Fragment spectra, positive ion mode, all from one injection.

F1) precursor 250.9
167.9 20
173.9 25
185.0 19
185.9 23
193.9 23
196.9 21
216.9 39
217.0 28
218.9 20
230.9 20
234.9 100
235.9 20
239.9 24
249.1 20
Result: Likely inorganic or metal-containing ion. Elutes at 418 s.

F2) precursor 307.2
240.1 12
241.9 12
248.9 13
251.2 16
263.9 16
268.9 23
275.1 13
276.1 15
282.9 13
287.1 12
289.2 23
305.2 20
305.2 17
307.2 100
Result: Best ion formula, uncertain: C19H31O3+. The call may need more than this one scan. Elutes at 426 s.

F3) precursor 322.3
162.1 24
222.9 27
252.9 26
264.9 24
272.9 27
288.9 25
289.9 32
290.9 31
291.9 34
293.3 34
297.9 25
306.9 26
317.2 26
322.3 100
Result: Best ion formula, uncertain: C20H36NO2+. Elutes at 427 s.

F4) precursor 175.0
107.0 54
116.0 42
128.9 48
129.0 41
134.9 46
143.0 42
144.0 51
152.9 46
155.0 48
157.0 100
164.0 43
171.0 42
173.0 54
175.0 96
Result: Likely inorganic or metal-containing ion. Elutes at 432 s.

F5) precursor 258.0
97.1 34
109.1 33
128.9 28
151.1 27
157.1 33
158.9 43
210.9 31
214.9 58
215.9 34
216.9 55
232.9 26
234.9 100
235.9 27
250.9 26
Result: Likely inorganic or metal-containing ion. Elutes at 432 s.

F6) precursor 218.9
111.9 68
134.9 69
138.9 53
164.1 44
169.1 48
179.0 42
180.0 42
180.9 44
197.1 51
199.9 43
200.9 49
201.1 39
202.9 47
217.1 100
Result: Likely inorganic or metal-containing ion. Elutes at 432 s.

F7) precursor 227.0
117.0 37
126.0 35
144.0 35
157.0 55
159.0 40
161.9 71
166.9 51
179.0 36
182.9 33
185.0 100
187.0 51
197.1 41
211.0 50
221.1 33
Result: Likely inorganic or metal-containing ion. Elutes at 434 s.

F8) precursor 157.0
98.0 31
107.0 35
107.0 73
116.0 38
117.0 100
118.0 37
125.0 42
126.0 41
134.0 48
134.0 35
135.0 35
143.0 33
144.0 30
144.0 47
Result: Likely inorganic or metal-containing ion. Elutes at 436 s.

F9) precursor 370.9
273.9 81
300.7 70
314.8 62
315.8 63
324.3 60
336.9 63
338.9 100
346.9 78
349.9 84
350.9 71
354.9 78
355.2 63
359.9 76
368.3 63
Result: Likely inorganic or metal-containing ion. Elutes at 437 s.

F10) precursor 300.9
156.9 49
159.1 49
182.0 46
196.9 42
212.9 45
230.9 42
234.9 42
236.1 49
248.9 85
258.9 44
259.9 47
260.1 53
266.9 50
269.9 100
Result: Likely inorganic or metal-containing ion. Elutes at 440 s.

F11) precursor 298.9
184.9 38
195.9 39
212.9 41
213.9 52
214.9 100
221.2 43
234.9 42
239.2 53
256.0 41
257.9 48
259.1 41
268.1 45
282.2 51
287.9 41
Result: Likely inorganic or metal-containing ion. Elutes at 453 s.

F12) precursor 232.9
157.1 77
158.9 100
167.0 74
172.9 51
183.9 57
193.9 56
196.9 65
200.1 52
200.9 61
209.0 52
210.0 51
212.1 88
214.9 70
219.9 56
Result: Likely inorganic or metal-containing ion. Elutes at 454 s.

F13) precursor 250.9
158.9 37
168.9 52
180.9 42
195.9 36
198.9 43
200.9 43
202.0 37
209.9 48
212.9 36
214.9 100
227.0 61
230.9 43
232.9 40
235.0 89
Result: Likely inorganic or metal-containing ion. Elutes at 458 s.

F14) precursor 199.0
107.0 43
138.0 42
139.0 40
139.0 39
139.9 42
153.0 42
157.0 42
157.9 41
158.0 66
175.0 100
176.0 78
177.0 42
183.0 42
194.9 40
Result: Likely inorganic or metal-containing ion. Elutes at 459 s.

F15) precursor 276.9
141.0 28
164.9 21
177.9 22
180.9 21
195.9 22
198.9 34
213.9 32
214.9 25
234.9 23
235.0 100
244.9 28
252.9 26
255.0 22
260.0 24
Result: Likely inorganic or metal-containing ion. Elutes at 464 s.

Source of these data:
Source given for the study: Montastraea annularis
MS platform: maXis
Study design: Microbial isolates associated with the coral Montastraea annularis were profiled by mass spectrometry for molecular networking. The runs include isolate extracts, a media blank and a solvent blank.
Method: maXis
Project: M annularis microbial community isolates
Keywords: proteomics
